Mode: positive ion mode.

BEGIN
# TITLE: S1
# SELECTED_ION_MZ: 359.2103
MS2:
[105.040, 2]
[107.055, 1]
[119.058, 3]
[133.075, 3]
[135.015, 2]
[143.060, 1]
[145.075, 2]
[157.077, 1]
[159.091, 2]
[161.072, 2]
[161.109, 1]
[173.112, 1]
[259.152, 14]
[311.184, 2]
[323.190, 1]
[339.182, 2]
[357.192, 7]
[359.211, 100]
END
Fragments with one fitting formula: 143.060 C9H7N2+. Formula: undetermined. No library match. RT 4.7 min.

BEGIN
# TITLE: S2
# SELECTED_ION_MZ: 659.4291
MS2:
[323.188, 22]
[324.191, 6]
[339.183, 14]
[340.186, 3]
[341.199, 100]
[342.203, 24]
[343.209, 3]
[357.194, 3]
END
Ion formula probably C40H60NaO6+. RT 4.2 min.

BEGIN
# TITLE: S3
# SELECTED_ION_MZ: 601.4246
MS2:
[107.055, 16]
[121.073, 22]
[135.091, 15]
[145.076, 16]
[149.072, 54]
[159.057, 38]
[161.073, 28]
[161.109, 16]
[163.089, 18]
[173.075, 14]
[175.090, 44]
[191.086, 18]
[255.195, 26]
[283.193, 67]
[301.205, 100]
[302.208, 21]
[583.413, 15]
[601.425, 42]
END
Neutral losses: H2O to 583.413. Fragments with one fitting formula: 145.076 C9H9N2+. Formula: undetermined. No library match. RT 4.2 min.

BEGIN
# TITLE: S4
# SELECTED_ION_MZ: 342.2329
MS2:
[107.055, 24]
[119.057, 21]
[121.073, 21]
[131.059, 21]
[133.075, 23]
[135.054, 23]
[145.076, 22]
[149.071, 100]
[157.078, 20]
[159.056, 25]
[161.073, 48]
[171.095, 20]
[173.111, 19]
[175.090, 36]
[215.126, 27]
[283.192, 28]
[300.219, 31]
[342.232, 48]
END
Formula: undetermined. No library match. RT 4.2 min.

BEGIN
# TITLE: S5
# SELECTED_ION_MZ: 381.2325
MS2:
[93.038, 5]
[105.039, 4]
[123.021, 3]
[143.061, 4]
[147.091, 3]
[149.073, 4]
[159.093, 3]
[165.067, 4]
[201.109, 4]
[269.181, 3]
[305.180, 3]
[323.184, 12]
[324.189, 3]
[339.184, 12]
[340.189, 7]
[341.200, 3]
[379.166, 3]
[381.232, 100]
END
Fragments with one fitting formula: 143.061 C9H7N2+. Formula: undetermined. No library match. RT 5.4 min.

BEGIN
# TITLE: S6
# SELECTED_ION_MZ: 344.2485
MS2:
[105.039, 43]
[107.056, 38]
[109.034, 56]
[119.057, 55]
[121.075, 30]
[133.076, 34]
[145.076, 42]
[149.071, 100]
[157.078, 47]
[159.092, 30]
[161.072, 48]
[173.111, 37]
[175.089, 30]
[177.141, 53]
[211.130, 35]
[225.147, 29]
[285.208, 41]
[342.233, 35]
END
Fragments with one fitting formula: 133.076 C8H9N2+. Formula: undetermined. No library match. RT 6.3 min.

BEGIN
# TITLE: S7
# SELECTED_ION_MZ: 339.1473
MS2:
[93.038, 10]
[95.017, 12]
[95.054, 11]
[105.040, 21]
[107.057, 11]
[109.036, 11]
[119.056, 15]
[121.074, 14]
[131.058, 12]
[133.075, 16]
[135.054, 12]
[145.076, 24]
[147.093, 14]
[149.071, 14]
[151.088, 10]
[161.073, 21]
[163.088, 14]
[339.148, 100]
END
Fragments with one fitting formula: 145.076 C9H9N2+. Formula: undetermined. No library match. RT 3.6 min.

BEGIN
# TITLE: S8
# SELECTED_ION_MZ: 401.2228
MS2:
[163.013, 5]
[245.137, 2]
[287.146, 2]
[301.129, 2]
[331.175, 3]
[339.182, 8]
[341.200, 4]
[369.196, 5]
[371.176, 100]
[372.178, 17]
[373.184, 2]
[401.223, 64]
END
Ranked ion formulas (unconfirmed): C26H29N2O2+ (score 0.22, explains 32%). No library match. RT 5.3 min.

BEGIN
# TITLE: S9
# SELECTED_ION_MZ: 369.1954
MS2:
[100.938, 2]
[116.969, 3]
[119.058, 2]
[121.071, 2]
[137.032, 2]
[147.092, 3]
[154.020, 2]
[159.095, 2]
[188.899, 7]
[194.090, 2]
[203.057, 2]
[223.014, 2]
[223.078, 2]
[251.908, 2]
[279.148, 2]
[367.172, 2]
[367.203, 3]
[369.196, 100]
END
Fragments with one fitting formula: 147.092 C9H11N2+. Formula: undetermined. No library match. RT 6.3 min.

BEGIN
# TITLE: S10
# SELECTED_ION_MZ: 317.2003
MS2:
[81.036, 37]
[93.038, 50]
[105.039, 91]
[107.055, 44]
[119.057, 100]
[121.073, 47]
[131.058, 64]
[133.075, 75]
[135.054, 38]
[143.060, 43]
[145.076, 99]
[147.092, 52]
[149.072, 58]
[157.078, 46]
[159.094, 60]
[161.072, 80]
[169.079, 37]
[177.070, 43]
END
Fragments with one fitting formula: 145.076 C9H9N2+, 143.060 C9H7N2+. Formula: undetermined. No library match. RT 6.1 min.

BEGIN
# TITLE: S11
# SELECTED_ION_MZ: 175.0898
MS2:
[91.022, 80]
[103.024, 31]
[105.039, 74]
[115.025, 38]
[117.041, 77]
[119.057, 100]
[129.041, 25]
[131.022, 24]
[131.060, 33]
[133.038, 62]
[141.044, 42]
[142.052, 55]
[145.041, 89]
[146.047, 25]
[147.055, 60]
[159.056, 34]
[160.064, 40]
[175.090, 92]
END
Formula: undetermined. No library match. RT 4.2 min.

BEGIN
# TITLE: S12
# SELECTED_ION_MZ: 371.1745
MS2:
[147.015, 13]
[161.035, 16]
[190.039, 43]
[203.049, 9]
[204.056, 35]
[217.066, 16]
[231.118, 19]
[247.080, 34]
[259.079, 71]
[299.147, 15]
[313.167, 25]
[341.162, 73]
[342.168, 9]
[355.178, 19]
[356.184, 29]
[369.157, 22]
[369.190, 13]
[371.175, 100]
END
Formula: undetermined. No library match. RT 3.6 min.

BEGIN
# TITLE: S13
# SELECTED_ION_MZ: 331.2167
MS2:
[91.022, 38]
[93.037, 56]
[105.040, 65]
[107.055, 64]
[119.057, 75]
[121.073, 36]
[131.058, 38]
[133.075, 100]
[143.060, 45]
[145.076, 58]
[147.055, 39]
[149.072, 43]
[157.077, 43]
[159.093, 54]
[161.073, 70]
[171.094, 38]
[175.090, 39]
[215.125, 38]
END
Fragments with one fitting formula: 145.076 C9H9N2+, 143.060 C9H7N2+. Formula: undetermined. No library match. RT 6.2 min.

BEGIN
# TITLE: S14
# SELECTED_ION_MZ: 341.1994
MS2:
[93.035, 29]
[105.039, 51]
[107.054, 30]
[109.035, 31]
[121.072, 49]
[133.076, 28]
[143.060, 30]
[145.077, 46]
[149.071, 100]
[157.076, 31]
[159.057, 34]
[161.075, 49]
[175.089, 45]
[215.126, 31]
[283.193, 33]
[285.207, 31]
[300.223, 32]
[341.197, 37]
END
Fragments with one fitting formula: 157.076 C10H9N2+, 133.076 C8H9N2+. Formula: undetermined. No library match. RT 6.3 min.

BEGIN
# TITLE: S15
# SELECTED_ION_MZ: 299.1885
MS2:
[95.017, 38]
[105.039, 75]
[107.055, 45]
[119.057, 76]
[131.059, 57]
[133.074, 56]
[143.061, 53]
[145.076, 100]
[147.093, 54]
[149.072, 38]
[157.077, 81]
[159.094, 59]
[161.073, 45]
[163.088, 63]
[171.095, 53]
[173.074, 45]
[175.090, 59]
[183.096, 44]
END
Fragments with one fitting formula: 145.076 C9H9N2+, 143.061 C9H7N2+. Formula: undetermined. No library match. RT 4.0 min.

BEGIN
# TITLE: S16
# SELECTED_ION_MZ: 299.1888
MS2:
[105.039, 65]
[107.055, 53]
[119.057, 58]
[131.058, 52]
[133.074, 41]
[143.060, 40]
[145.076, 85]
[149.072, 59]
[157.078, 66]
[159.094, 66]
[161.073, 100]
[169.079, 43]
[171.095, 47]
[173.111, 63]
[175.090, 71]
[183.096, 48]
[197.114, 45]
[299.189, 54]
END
Formula: undetermined. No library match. RT 4.9 min.

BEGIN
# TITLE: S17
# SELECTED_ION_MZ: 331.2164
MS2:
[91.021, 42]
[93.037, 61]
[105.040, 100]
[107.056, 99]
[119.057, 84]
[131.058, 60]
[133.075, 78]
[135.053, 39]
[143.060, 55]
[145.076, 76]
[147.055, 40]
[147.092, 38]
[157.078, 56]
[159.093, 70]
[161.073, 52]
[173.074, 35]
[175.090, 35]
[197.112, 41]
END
Fragments with one fitting formula: 147.092 C9H11N2+, 145.076 C9H9N2+. Formula: undetermined. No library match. RT 5.2 min.

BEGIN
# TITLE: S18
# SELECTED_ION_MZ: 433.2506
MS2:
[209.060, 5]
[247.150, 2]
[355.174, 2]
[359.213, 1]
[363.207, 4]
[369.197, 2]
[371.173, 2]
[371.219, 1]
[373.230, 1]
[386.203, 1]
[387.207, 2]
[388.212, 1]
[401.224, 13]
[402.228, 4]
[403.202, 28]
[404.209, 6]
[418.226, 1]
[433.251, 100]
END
Neutral losses: CH4O to 401.224. Ranked ion formulas (unconfirmed): C25H38O4P+ (score 0.21, explains 52%). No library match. RT 5.3 min.

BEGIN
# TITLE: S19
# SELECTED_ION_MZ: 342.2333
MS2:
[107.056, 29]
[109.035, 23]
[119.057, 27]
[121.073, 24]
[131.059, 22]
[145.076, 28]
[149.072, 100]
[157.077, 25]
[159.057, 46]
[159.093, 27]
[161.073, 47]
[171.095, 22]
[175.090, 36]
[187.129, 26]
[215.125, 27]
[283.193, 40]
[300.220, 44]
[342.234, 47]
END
Formula: undetermined. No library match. RT 6.8 min.

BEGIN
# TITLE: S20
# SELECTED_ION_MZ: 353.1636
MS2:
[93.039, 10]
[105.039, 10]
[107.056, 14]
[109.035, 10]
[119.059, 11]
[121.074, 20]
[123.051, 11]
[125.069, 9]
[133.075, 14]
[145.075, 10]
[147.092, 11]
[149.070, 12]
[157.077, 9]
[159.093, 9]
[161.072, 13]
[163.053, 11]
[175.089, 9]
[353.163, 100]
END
Fragments with one fitting formula: 147.092 C9H11N2+. Formula: undetermined. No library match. RT 4.3 min.

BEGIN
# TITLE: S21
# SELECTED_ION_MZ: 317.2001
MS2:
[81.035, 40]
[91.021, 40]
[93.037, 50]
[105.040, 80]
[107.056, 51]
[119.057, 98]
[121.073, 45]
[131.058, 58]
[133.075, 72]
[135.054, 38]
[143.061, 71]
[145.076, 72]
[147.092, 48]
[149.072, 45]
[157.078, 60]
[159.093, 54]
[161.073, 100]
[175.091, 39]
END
Fragments with one fitting formula: 147.092 C9H11N2+, 145.076 C9H9N2+, 143.061 C9H7N2+. Formula: undetermined. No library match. RT 5.5 min.

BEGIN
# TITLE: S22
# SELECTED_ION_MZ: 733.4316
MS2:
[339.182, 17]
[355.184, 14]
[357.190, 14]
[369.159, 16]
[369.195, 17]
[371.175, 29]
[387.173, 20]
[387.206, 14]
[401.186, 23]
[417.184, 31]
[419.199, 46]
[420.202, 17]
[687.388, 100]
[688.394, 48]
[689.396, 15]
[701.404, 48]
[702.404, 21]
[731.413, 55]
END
Neutral losses: CH4O to 701.404, C2H6O to 687.388. Formula: undetermined. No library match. RT 6.6 min.

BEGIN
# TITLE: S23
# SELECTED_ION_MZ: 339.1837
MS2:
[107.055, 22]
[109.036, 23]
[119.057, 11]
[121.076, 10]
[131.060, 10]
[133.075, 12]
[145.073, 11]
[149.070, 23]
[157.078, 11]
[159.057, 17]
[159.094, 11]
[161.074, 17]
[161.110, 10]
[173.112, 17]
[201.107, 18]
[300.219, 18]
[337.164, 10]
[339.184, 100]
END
Fragments with one fitting formula: 131.060 C8H7N2+, 121.076 C7H9N2+. Formula: undetermined. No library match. RT 6.1 min.

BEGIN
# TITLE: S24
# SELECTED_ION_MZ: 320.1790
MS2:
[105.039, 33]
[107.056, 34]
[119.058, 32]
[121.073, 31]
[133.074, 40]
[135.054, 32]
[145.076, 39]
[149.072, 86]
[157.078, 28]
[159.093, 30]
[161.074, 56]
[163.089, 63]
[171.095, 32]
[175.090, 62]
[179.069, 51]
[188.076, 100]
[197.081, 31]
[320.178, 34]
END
Fragments with one fitting formula: 145.076 C9H9N2+. Formula: undetermined. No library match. RT 6.8 min.

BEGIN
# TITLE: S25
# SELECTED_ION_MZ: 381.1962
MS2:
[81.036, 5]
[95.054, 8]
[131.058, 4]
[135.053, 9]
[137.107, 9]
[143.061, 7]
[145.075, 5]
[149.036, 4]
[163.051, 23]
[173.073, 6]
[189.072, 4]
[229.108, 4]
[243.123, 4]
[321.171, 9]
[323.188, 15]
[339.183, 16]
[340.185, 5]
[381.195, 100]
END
Fragments with one fitting formula: 137.107 C8H13N2+. Formula: undetermined. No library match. RT 6.1 min.

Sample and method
Mass spectrometer: maXis
Study design: Extracts of soft corals of the genus Lobophytum collected at Sabang Island were profiled by LC-MS/MS for diterpenes (cembranoids) and analysed by molecular networking.
Run type: standard
Project: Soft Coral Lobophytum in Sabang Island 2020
